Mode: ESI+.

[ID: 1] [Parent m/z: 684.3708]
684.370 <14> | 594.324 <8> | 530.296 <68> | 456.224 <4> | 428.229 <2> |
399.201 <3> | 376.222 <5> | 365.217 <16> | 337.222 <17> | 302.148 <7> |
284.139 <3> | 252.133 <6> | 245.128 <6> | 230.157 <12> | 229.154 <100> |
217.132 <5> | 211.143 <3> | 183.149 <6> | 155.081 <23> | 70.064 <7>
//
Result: Ion C34H50N7O8+, likely [M+H]+ of C34H49N7O8; structure open. Likely class: Polypeptides. (p = 0.87). RT 5.6 min.
Peak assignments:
- m/z 70.064 C4H8N+
- m/z 155.081 C7H11N2O2+
- m/z 183.149 C10H19N2O+
- m/z 217.132 C13H17N2O+
- m/z 229.154 C11H21N2O3+
- m/z 245.128 C14H17N2O2+
- m/z 252.133 C12H18N3O3+
- m/z 302.148 C16H20N3O3+
- m/z 456.224 C23H30N5O5+
- m/z 684.370 precursor

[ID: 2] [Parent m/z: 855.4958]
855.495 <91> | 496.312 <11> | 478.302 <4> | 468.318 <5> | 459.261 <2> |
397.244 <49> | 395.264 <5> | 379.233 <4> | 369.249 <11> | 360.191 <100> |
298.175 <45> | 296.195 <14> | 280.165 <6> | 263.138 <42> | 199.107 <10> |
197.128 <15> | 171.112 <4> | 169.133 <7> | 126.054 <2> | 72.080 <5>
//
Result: [M+H]+ of C43H66N8O10; a weak lead is CC(C)C(NC(=O)C(NC(=O)C1CCCN1C(=O)C(N)C(C)O)C(C)C)C(=O)NC(C(=O)N1CCCC1C(=O)N1CCCC1C(=O)NC(Cc1ccccc1)C(=O)O)C(C)C or something close to it. Likely class: Polypeptides. (p = 0.64). RT 6.3 min.
Peak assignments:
- m/z 72.080 C4H10N+
- m/z 169.133 C9H17N2O+
- m/z 171.112 C8H15N2O2+
- m/z 197.128 C10H17N2O2+
- m/z 199.107 C9H15N2O3+
- m/z 296.195 C15H26N3O3+
- m/z 855.495 precursor
Structure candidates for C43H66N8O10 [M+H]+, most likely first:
- 64% CC(C)C(NC(=O)C(NC(=O)C1CCCN1C(=O)C(N)C(C)O)C(C)C)C(=O)NC(C(=O)N1CCCC1C(=O)N1CCCC1C(=O)NC(Cc1ccccc1)C(=O)O)C(C)C
- 36% other

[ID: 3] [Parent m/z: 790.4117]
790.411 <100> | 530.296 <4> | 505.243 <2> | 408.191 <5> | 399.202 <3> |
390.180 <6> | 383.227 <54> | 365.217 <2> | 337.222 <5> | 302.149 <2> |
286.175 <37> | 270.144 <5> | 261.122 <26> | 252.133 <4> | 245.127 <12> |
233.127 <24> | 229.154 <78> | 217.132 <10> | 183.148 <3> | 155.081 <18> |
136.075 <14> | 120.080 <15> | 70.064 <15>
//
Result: [M+H]+ of C41H55N7O9; probably CCC(C)C(NC(=O)C1CCCN1C(=O)CNC(=O)C1CCCN1C(=O)C(Cc1ccccc1)NC(=O)C1CCCN1C(=O)C(N)Cc1ccc(O)cc1)C(=O)O or a near isomer. (p = 0.73). RT 6.3 min.
Peak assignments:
- m/z 70.064 C4H8N+
- m/z 120.080 C8H10N+
- m/z 136.075 C8H10NO+
- m/z 155.081 C7H11N2O2+
- m/z 217.132 C13H17N2O+
- m/z 229.154 C11H21N2O3+
- m/z 233.127 C13H17N2O2+
- m/z 245.127 C14H17N2O2+
- m/z 252.133 C12H18N3O3+
- m/z 261.122 C14H17N2O3+
- m/z 790.411 precursor
Structure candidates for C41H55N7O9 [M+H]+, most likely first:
- 73% CCC(C)C(NC(=O)C1CCCN1C(=O)CNC(=O)C1CCCN1C(=O)C(Cc1ccccc1)NC(=O)C1CCCN1C(=O)C(N)Cc1ccc(O)cc1)C(=O)O
- 27% other

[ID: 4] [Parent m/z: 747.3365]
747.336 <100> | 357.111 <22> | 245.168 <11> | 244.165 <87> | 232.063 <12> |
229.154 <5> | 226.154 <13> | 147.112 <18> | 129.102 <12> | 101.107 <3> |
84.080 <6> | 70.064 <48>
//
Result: Fragments with one fitting formula: 84.080 C5H10N+, 70.064 C4H8N+. Often a marker: 70.064 (proline immonium); isomers are possible. RT 5.8 min.

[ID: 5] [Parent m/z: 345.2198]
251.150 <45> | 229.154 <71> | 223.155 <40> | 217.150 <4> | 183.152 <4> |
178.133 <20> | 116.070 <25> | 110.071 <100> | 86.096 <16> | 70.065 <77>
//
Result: Fragments with one fitting formula: 116.070 C5H10NO2+, 86.096 C5H12N+, 70.065 C4H8N+. Often a marker: 86.096 (leucine or isoleucine immonium), 70.065 (proline immonium); isomers are possible. RT 5.5 min.

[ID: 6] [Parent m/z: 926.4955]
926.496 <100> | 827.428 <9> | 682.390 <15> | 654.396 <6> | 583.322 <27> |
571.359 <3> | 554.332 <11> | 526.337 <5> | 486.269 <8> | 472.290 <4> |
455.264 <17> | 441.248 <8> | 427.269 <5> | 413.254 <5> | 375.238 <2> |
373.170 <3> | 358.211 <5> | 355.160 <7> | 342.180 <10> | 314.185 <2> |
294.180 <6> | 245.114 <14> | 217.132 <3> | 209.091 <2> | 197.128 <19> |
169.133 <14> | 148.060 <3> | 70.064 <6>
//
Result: Ion formula probably C45H68N9O12+. (p = 0.70). RT 5.7 min.
Peak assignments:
- m/z 70.064 C4H8N+
- m/z 169.133 C9H17N2O+
- m/z 197.128 C10H17N2O2+
- m/z 209.091 C10H13N2O3+
- m/z 217.132 C13H17N2O+
- m/z 827.428 C40H59N8O11+
- m/z 926.496 precursor
Structure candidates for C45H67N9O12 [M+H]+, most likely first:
- 11% CCC(C)C(NC(=O)C(Cc1ccccc1)NC(=O)C1CCCN1C(=O)C1CCCN1C(=O)C(N)C(C)C)C(=O)NC(CCC(N)=O)C(=O)N1CCCC1C(=O)NC(CCC(=O)O)C(=O)O
- 3% CC(C)CC(NC(=O)C(Cc1ccccc1)NC(=O)C1CCCN1C(=O)C1CCCN1C(=O)C(N)C(C)C)C(=O)NC(CCC(N)=O)C(=O)N1CCCC1C(=O)NC(CCC(=O)O)C(=O)O (in silico)
- 86% other

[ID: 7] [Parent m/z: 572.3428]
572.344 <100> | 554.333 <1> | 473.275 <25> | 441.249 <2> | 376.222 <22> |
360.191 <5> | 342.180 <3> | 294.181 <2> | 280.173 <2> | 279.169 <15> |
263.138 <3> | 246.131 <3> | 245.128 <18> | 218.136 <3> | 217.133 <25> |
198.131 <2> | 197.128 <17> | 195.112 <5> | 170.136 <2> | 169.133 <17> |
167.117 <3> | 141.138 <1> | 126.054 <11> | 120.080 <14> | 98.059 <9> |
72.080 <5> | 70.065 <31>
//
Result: [M+H]+ of C30H45N5O6; a weak lead is CC(C)CC(NC(=O)C(Cc1ccccc1)NC(=O)C1CCCN1C(=O)C1CCCN1C(=O)C(N)C(C)C)C(=O)O or something close to it. Likely class: Polypeptides. (p = 0.62). RT 6.0 min.
Peak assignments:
- m/z 70.065 C4H8N+
- m/z 72.080 C4H10N+
- m/z 98.059 C5H8NO+
- m/z 120.080 C8H10N+
- m/z 126.054 C6H8NO2+
- m/z 167.117 C9H15N2O+
- m/z 169.133 C9H17N2O+
- m/z 195.112 C10H15N2O2+
- m/z 197.128 C10H17N2O2+
- m/z 217.133 C13H17N2O+
- m/z 245.128 C14H17N2O2+
- m/z 263.138 C14H19N2O3+
- m/z 279.169 C15H23N2O3+
- m/z 342.180 C19H24N3O3+
- m/z 360.191 C19H26N3O4+
- m/z 473.275 C25H37N4O5+
- m/z 572.344 precursor
Structure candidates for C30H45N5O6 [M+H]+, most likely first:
- 62% CC(C)CC(NC(=O)C(Cc1ccccc1)NC(=O)C1CCCN1C(=O)C1CCCN1C(=O)C(N)C(C)C)C(=O)O
- 38% other

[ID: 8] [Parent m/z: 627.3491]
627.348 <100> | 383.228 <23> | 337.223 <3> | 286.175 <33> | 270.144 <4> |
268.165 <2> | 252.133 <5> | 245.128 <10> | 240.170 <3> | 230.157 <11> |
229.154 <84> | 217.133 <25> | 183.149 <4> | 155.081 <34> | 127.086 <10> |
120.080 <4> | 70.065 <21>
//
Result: [M+H]+ of C32H46N6O7; probably Isoleucine, L-prolyl-phenylalanyl-prolylglycyl-prolyl-, CCC(C)C(NC(=O)C1CCCN1C(=O)CNC(=O)C1CCCN1C(=O)C(Cc1ccccc1)NC(=O)C1CCCN1)C(=O)O or a near isomer. Likely class: Polypeptides. (p = 0.71). RT 5.9 min.
Peak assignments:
- m/z 70.065 C4H8N+
- m/z 120.080 C8H10N+
- m/z 127.086 C6H11N2O+
- m/z 155.081 C7H11N2O2+
- m/z 183.149 C10H19N2O+
- m/z 217.133 C13H17N2O+
- m/z 229.154 C11H21N2O3+
- m/z 245.128 C14H17N2O2+
- m/z 252.133 C12H18N3O3+
- m/z 270.144 C12H20N3O4+
- m/z 627.348 precursor
Structure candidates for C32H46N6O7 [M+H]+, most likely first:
- 71% Isoleucine, L-prolyl-phenylalanyl-prolylglycyl-prolyl-, CCC(C)C(NC(=O)C1CCCN1C(=O)CNC(=O)C1CCCN1C(=O)C(Cc1ccccc1)NC(=O)C1CCCN1)C(=O)O
- 3% CC(C)CC(NC(=O)C1CCCN1C(=O)CNC(=O)C1CCCN1C(=O)C(Cc1ccccc1)NC(=O)C1CCCN1)C(=O)O (in silico)
- 26% other

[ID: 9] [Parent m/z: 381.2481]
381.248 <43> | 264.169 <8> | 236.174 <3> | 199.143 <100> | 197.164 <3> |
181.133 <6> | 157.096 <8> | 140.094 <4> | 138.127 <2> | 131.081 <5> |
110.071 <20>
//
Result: Ranked ion formulas (unconfirmed): C19H33N4O4+ (100% of fragment height). RT 6.1 min.

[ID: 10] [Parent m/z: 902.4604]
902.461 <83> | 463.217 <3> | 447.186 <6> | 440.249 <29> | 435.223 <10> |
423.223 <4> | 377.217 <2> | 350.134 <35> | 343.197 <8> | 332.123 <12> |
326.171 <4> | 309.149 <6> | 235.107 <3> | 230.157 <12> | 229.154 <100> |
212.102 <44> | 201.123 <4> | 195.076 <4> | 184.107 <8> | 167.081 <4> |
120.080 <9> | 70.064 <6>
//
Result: [M+H]+ of C42H63N9O13; a weak lead is CCC(C)C(NC(=O)C1CCCN1C(=O)C(CC(N)=O)NC(=O)C1CCCN1C(=O)C(NC(=O)C(CC(=O)O)NC(=O)C(CO)NC(=O)C(N)Cc1ccccc1)C(C)CC)C(=O)O or something close to it. Likely class: Peptidomimetics. (p = 0.50). RT 5.7 min.
Peak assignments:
- m/z 70.064 C4H8N+
- m/z 120.080 C8H10N+
- m/z 167.081 C8H11N2O2+
- m/z 184.107 C8H14N3O2+
- m/z 195.076 C9H11N2O3+
- m/z 201.123 C9H17N2O3+
- m/z 212.102 C9H14N3O3+
- m/z 229.154 C11H21N2O3+
- m/z 902.461 precursor
Structure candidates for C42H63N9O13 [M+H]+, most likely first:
- 15% CCC(C)C(NC(=O)C1CCCN1C(=O)C(CC(N)=O)NC(=O)C1CCCN1C(=O)C(NC(=O)C(CC(=O)O)NC(=O)C(CO)NC(=O)C(N)Cc1ccccc1)C(C)CC)C(=O)O
- 85% other

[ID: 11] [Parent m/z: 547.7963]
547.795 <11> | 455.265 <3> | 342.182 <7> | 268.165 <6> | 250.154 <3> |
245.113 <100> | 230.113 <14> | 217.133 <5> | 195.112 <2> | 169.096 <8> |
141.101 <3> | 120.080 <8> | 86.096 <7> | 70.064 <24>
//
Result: Fragments with one fitting formula: 86.096 C5H12N+, 70.064 C4H8N+. Often a marker: 70.064 (proline immonium); isomers are possible. RT 6.1 min.

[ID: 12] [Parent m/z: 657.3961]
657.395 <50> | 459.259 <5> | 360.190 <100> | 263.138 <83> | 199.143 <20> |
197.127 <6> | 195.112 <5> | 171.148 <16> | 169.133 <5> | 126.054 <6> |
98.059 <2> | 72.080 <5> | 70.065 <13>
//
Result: [M+H]+ of C34H52N6O7; probably CC(C)C(N)C(=O)NC(C(=O)NC(C(=O)N1CCCC1C(=O)N1CCCC1C(=O)NC(Cc1ccccc1)C(=O)O)C(C)C)C(C)C or a near isomer. Likely class: Polypeptides. (p = 0.71). RT 5.9 min.
Peak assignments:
- m/z 70.065 C4H8N+
- m/z 72.080 C4H10N+
- m/z 126.054 C6H8NO2+
- m/z 169.133 C9H17N2O+
- m/z 171.148 C9H19N2O+
- m/z 195.112 C10H15N2O2+
- m/z 197.127 C10H17N2O2+
- m/z 199.143 C10H19N2O2+
- m/z 263.138 C14H19N2O3+
- m/z 657.395 precursor
Structure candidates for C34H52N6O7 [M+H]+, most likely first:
- 71% CC(C)C(N)C(=O)NC(C(=O)NC(C(=O)N1CCCC1C(=O)N1CCCC1C(=O)NC(Cc1ccccc1)C(=O)O)C(C)C)C(C)C
- 29% other

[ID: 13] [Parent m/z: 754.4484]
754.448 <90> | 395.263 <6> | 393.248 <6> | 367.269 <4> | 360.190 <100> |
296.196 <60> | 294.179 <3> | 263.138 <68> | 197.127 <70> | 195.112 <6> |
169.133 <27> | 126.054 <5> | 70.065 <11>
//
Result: Ion formula probably C39H60N7O8+. (p = 0.69). RT 6.3 min.
Peak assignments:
- m/z 70.065 C4H8N+
- m/z 126.054 C6H8NO2+
- m/z 169.133 C9H17N2O+
- m/z 195.112 C10H15N2O2+
- m/z 197.127 C10H17N2O2+
- m/z 263.138 C14H19N2O3+
- m/z 754.448 precursor
Structure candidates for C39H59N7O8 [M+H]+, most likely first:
- 7% CC(C)C(NC(=O)C1CCCN1)C(=O)NC(C(=O)NC(C(=O)N1CCCC1C(=O)N1CCCC1C(=O)NC(Cc1ccccc1)C(=O)O)C(C)C)C(C)C (in silico)
- 3% CC(C)C(N)C(=O)N1CCCC1C(=O)NC(C(=O)NC(C(=O)N1CCCC1C(=O)N1CCCC1C(=O)NC(Cc1ccccc1)C(=O)O)C(C)C)C(C)C (in silico)
- 90% other

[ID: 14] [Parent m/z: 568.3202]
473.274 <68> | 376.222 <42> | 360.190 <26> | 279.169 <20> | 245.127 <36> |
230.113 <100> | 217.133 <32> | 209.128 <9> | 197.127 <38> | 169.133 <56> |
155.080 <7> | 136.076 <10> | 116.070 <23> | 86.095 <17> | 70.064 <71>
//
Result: Fragments with one fitting formula: 116.070 C5H10NO2+, 86.095 C5H12N+, 70.064 C4H8N+. Often a marker: 86.095 (leucine or isoleucine immonium), 70.064 (proline immonium); isomers are possible. RT 6.3 min.

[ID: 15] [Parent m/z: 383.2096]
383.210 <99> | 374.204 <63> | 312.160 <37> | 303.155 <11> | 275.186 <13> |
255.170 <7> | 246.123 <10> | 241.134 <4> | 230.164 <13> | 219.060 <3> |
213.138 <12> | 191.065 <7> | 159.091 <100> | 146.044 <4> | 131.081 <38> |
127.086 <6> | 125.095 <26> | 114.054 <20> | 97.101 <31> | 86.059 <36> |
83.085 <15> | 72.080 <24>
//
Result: Fragments with one fitting formula: 97.101 C7H13+, 86.059 C4H8NO+, 83.085 C6H11+, 72.080 C4H10N+. RT 5.6 min.

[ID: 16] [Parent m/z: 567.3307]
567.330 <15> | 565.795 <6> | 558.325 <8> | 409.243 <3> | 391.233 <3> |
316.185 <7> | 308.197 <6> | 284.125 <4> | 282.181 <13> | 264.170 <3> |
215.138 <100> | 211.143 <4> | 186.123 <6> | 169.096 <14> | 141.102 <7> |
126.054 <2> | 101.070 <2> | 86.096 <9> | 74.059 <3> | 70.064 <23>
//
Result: Fragments with one fitting formula: 86.096 C5H12N+, 70.064 C4H8N+. Often a marker: 70.064 (proline immonium); isomers are possible. RT 5.6 min.

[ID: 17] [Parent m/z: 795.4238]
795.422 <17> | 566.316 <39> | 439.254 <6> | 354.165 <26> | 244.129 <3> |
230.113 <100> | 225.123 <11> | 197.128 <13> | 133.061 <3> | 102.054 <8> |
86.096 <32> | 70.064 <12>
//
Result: Ion formula probably C36H59N8O12+. (p = 0.58). RT 5.9 min.
Peak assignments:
- m/z 70.064 C4H8N+
- m/z 86.096 C5H12N+
- m/z 102.054 C4H8NO2+
- m/z 197.128 C10H17N2O2+
- m/z 225.123 C11H17N2O3+
- m/z 795.422 precursor

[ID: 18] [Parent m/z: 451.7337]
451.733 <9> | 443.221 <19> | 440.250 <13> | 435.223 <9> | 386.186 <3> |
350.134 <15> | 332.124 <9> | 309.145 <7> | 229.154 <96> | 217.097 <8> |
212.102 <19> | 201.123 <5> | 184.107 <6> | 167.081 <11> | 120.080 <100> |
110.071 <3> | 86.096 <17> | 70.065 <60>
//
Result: Fragments with one fitting formula: 86.096 C5H12N+, 70.065 C4H8N+. Often a marker: 86.096 (leucine or isoleucine immonium), 70.065 (proline immonium); isomers are possible. RT 5.7 min.

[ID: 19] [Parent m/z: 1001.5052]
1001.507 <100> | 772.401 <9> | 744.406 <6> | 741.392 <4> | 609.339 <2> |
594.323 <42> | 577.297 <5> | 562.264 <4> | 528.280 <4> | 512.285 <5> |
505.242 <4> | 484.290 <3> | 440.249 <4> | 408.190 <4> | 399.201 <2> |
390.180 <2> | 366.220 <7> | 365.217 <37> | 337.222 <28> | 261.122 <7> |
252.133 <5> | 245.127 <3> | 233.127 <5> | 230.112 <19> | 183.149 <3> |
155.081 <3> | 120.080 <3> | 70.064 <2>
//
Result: [M+H]+ of C50H68N10O12; a weak lead is CCC(C)C(NC(=O)C1CCCN1C(=O)CNC(=O)C1CCCN1C(=O)C(Cc1ccccc1)NC(=O)C1CCCN1C(=O)C(N)Cc1ccc(O)cc1)C(=O)N1CCCC1C(=O)NC(CC(N)=O)C(=O)O or something close to it. Likely class: Carboxylic acids and derivatives. (p = 0.51). RT 5.9 min.
Peak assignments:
- m/z 70.064 C4H8N+
- m/z 120.080 C8H10N+
- m/z 155.081 C7H11N2O2+
- m/z 183.149 C10H19N2O+
- m/z 1001.507 precursor
Structure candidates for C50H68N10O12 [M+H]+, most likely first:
- 38% CCC(C)C(NC(=O)C1CCCN1C(=O)CNC(=O)C1CCCN1C(=O)C(Cc1ccccc1)NC(=O)C1CCCN1C(=O)C(N)Cc1ccc(O)cc1)C(=O)N1CCCC1C(=O)NC(CC(N)=O)C(=O)O
- 62% other

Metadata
Organism: Burkholderia cenocepacia
Mass spectrometer: impact II
Preparation in this study: Cultures extracted by ethyl acetate liquid-liquid or C18 SPE; dried extracts in 80% MeOH; Kinetex C18 UHPLC, water/MeCN with formic acid, Bruker Impact II Qq-TOF, positive ESI, data-dependent MS/MS.
Study design: Three clinical Burkholderia cenocepacia strains were grown in synthetic cystic fibrosis sputum medium (SCFM2) and LB, with or without trimethoprim, and harvested at 24 and 48 h. The study compares secondary metabolite production across medium, antibiotic and strain.
Sample: strain: K56-2; dose: 30 uM; extract: C18 solid-phase extraction; time: 48 h; medium: LB
Study: Burkholderia trimethoprim SCFM2vsLB
